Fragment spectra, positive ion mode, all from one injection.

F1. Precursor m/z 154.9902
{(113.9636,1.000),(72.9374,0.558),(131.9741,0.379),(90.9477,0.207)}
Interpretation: Likely inorganic or metal-containing ion. Estimated probability 0.80. Observed at 198 s.

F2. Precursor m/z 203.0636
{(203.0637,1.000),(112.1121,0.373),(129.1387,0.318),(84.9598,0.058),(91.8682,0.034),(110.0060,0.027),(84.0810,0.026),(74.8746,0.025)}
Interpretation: Formula: undetermined. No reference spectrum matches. Observed at 199 s.

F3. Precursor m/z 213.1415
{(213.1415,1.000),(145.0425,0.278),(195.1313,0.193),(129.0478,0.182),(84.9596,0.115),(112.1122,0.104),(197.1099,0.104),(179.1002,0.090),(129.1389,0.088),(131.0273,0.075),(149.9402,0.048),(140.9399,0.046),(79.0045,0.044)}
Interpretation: Precursor loses H2O to 195.1313. Formula: undetermined. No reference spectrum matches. Observed at 218 s.

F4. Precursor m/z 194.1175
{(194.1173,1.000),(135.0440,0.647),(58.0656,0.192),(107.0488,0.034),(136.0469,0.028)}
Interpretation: Precursor loses C3H9N to 135.0440. [M]+ of C11H16NO2; best candidate, uncertain: (4-carboxyphenyl)methyl-trimethylazanium, C[N+](C)(C)Cc1ccc(C(=O)O)cc1. Estimated probability 0.58. Observed at 218 s.
Chance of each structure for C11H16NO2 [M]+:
0.58 (4-carboxyphenyl)methyl-trimethylazanium, C[N+](C)(C)Cc1ccc(C(=O)O)cc1
0.06 (3-carboxyphenyl)methyl-trimethylazanium, C[N+](C)(C)Cc1cccc(C(=O)O)c1
0.36 something else

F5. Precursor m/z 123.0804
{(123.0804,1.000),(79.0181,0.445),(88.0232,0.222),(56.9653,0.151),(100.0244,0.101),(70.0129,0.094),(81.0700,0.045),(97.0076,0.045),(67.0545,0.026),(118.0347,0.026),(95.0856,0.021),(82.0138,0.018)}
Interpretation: Precursor loses C2H2O to 81.0700. Ion C8H11O+, likely [M+H]+ of C8H10O; structure open. Observed at 221 s.

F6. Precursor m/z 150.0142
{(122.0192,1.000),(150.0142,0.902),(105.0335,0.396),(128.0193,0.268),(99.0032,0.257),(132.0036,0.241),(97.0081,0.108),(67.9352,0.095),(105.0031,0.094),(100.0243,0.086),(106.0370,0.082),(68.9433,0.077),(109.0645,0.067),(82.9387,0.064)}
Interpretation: Probably not a sample metabolite as such: magnesium adduct ion, MgC4H7O3Na+. Estimated probability 0.51. Observed at 221 s.

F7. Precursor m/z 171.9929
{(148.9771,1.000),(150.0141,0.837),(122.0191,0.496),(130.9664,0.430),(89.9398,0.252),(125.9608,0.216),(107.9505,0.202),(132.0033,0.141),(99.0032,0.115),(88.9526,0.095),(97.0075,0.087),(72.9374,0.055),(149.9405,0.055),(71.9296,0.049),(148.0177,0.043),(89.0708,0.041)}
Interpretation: Likely inorganic or metal-containing ion. Estimated probability 0.80. Observed at 228 s.

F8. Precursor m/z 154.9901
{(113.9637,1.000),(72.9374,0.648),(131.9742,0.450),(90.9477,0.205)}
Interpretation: Likely inorganic or metal-containing ion. Estimated probability 0.80. Observed at 229 s.

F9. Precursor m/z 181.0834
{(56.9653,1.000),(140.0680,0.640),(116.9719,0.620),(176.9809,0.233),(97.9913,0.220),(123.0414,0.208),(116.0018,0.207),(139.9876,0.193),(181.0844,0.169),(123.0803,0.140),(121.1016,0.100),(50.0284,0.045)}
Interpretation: Ion formula probably C8H14NaO3+. This spectrum alone may not be enough to confirm it. Some main peaks are unassigned, so the spectrum may be mixed. Observed at 240 s.

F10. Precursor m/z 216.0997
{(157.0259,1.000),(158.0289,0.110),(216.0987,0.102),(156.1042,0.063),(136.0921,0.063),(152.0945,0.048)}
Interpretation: Precursor loses C3H9N to 157.0259. Ion formula probably C11H15NNaO2+. Estimated probability 0.88. Observed at 247 s.

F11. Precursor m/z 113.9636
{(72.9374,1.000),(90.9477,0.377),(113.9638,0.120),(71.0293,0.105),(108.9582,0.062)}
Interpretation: Probably not a sample metabolite as such: iron adduct ion, FeC2H4NO+. Estimated probability 0.97. Observed at 248 s.

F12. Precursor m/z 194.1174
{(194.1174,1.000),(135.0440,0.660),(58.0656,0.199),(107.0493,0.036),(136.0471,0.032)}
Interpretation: Precursor loses C3H9N to 135.0440. [M]+ of C11H16NO2; best candidate, uncertain: (4-carboxyphenyl)methyl-trimethylazanium, C[N+](C)(C)Cc1ccc(C(=O)O)cc1. Estimated probability 0.57. Observed at 249 s.
Chance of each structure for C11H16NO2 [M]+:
0.57 (4-carboxyphenyl)methyl-trimethylazanium, C[N+](C)(C)Cc1ccc(C(=O)O)cc1
0.06 (3-carboxyphenyl)methyl-trimethylazanium, C[N+](C)(C)Cc1cccc(C(=O)O)c1
0.37 something else

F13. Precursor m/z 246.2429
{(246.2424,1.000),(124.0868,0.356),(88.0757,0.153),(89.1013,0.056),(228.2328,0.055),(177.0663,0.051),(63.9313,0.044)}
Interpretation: Precursor loses H2O to 228.2328. Composition C14H32NO2+; not identified further. This scan alone may not settle the call. Observed at 257 s.

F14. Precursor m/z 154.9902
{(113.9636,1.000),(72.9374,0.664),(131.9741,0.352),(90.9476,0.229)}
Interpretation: Likely inorganic or metal-containing ion. Estimated probability 0.80. Observed at 259 s.

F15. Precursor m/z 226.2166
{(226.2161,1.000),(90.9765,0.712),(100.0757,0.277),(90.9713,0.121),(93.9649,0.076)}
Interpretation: Composition C14H28NO+; not identified further. This ion alone may not settle the call. Observed at 267 s.

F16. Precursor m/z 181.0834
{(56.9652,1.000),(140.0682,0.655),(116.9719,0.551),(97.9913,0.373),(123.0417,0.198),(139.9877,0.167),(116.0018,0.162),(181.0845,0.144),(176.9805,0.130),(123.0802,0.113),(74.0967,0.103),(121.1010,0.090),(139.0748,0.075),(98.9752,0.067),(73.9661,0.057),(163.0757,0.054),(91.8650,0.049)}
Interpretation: Ion formula probably C8H14NaO3+. This spectrum alone may not be enough to confirm it. Some main peaks are unassigned, so the spectrum may be mixed. Observed at 270 s.

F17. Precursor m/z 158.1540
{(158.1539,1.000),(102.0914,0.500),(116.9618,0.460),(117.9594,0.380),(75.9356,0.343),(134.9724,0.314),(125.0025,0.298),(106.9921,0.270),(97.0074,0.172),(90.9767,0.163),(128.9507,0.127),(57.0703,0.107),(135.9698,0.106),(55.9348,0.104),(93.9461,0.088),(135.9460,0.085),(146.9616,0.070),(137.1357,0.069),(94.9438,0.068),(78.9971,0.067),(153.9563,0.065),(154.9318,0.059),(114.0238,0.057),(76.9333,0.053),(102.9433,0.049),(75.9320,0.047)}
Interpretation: Precursor loses C4H8 to 102.0914. Fragments: 102.0914 C5H12NO+, 57.0703 C4H9+. Ion formula probably C9H20NO+. Some main peaks are unassigned, so the spectrum may be mixed. Observed at 273 s.

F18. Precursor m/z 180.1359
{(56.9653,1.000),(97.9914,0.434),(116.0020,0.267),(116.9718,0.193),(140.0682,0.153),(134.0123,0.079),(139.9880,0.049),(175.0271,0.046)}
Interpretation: Composition C9H19NNaO+; not identified further. This ion alone may not settle the call. Some main peaks are unassigned, so the spectrum may be mixed. Observed at 277 s.

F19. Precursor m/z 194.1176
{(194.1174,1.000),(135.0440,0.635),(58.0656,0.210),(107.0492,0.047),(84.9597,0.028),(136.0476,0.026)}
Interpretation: Precursor loses C3H9N to 135.0440. [M]+ of C11H16NO2; best candidate, uncertain: (4-carboxyphenyl)methyl-trimethylazanium, C[N+](C)(C)Cc1ccc(C(=O)O)cc1. Estimated probability 0.58. Observed at 279 s.
Chance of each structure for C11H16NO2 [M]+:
0.58 (4-carboxyphenyl)methyl-trimethylazanium, C[N+](C)(C)Cc1ccc(C(=O)O)cc1
0.06 (3-carboxyphenyl)methyl-trimethylazanium, C[N+](C)(C)Cc1cccc(C(=O)O)c1
0.36 something else

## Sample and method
Acquired on: Q Exactive
Preparation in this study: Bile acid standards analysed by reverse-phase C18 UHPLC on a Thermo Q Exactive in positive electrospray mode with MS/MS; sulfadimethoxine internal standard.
Sample metadata: material: tauroursodeoxycholic acid; run type: standard; method: C18 reverse phase, positive ESI, Q Exactive
Dataset: ONR Primary Bile acids
Keywords: GNPS, Metabolomics, Bile acids
